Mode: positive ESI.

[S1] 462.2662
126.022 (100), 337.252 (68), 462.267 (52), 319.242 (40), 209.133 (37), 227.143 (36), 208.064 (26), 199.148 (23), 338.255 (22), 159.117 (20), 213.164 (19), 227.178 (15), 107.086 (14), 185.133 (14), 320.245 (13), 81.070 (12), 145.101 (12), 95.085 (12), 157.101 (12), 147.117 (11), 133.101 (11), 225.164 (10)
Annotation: Best ion formula, uncertain: C26H40NO4S+. Eluted at 3.4 min.
Peak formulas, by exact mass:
81.070 C6H9+
95.085 C7H11+
107.086 C8H11+
126.022 C2H8NO3S+
133.101 C10H13+
145.101 C11H13+
147.117 C11H15+
157.101 C12H13+
159.117 C12H15+
185.133 C14H17+
199.148 C15H19+
208.064 C7H14NO4S+
209.133 C16H17+
213.164 C16H21+
225.164 C17H21+
227.143 C16H19O+
227.178 C17H23+
319.242 C24H31+
337.252 C24H33O+
462.267 C26H40NO4S+ precursor

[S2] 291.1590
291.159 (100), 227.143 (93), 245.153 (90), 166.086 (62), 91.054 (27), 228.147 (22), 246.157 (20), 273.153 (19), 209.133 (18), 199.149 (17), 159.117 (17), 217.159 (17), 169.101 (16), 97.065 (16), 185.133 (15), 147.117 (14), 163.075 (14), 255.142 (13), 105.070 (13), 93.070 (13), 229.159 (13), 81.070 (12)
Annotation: Likely formula C17H22O4 ([M+H]+, ion C17H23O4+). Eluted at 3.4 min.
Peak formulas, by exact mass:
81.070 C6H9+
91.054 C7H7+
93.070 C7H9+
97.065 C6H9O+
105.070 C8H9+
147.117 C11H15+
159.117 C12H15+
163.075 C10H11O2+
169.101 C13H13+
185.133 C14H17+
199.149 C15H19+ loss of C2H4O4
209.133 C16H17+ loss of CH6O4
217.159 C15H21O+ loss of C2H2O3
227.143 C16H19O+ loss of CH2O2 + H2O
229.159 C16H21O+ loss of CH2O3
245.153 C16H21O2+ loss of CH2O2
291.159 C17H23O4+ precursor

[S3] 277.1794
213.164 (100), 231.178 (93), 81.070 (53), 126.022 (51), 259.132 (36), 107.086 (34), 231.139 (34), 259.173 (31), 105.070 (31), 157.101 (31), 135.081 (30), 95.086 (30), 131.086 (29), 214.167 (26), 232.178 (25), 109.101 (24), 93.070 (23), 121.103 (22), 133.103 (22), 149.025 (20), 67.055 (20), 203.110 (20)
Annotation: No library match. No formula scored well. Neutral losses: CH2O2 + H2O to 213.164. Low-mass fragments fit 157.101 C12H13+, 135.081 C9H11O+, 131.086 C10H11+, 109.101 C8H13+, 107.086 C8H11+, 105.070 C8H9+, 95.086 C7H11+, 93.070 C7H9+, 81.070 C6H9+, 67.055 C5H7+. Eluted at 3.4 min.

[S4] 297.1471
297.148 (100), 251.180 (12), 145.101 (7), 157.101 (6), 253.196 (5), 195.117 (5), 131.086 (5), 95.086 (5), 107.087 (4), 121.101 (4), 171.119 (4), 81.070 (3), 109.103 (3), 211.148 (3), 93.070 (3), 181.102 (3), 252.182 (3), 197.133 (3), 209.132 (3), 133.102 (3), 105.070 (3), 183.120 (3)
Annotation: Best ion formula, uncertain: C19H21O3+. Eluted at 3.5 min.
Peak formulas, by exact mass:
81.070 C6H9+
93.070 C7H9+
95.086 C7H11+
105.070 C8H9+
121.101 C9H13+
131.086 C10H11+
133.102 C10H13+
145.101 C11H13+
157.101 C12H13+
181.102 C14H13+
195.117 C15H15+
197.133 C15H17+
209.132 C16H17+ loss of C3H4O3
211.148 C16H19+ loss of C3H2O3
297.148 C19H21O3+ precursor

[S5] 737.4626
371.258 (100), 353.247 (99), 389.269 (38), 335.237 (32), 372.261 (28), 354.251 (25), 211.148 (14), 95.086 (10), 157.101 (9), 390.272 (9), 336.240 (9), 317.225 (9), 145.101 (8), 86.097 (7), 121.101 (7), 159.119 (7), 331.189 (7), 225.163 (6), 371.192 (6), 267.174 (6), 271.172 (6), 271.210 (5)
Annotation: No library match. No formula scored well. Low-mass fragments fit 157.101 C12H13+, 145.101 C11H13+, 121.101 C9H13+, 95.086 C7H11+, 86.097 C5H12N+. Eluted at 3.5 min.

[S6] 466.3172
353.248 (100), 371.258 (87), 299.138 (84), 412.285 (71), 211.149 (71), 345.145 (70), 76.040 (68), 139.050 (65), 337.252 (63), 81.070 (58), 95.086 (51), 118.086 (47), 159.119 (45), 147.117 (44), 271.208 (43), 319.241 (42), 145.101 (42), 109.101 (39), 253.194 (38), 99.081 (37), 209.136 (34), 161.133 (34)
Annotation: Best ion formula, uncertain: C26H44NO6+. Class: Steroids and steroid derivatives. A better scan would help confirm this. Eluted at 3.5 min.
Peak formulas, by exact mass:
81.070 C6H9+
95.086 C7H11+
99.081 C6H11O+
109.101 C8H13+
145.101 C11H13+
147.117 C11H15+
161.133 C12H17+
211.149 C16H19+
253.194 C19H25+
299.138 C14H21NO6+•
319.241 C24H31+
337.252 C24H33O+
353.248 C24H33O2+
371.258 C24H35O3+ loss of C2H9NO3
412.285 C26H38NO3+ loss of 3 H2O

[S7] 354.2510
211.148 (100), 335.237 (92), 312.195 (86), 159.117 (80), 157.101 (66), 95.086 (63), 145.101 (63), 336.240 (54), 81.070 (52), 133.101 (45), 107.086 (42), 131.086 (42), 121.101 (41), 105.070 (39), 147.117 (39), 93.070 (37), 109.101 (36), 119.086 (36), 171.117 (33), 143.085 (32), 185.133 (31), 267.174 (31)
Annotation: Composition C24H33O2+; not identified further. The selected precursor is its M+1 isotope peak. Eluted at 3.5 min.

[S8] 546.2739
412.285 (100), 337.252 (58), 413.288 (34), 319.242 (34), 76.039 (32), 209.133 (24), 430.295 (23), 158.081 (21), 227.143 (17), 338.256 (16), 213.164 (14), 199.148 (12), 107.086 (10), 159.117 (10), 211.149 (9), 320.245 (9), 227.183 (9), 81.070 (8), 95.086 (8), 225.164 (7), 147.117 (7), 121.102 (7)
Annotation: Composition C26H44NO9S+; not identified further. Class: Steroids and steroid derivatives. Eluted at 3.5 min.
Peak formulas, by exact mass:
76.039 C2H6NO2+
81.070 C6H9+
95.086 C7H11+
107.086 C8H11+
121.102 C9H13+
147.117 C11H15+
158.081 C7H12NO3+
159.117 C12H15+
199.148 C15H19+
209.133 C16H17+
211.149 C16H19+
213.164 C16H21+
225.164 C17H21+
227.143 C16H19O+
227.183 C14H27S+
319.242 C24H31+
337.252 C24H33O+

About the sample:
Organism or sample type: Mus musculus
Instrument: Q-Exactive
Preparation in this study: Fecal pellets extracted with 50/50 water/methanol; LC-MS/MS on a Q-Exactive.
Run details: medium: high-fat diet; treatment: intermittent hypoxia (IHH); setting: In chamber; cage: 1; latitude and longitude as deposited: 32.84 N, 117.26 W; genotype: LDLR knockout; extract: 50/50 water/methanol; material: feces; dose: 8 weeks; time: collection 11
Study: Mouse Fecal Metabolites
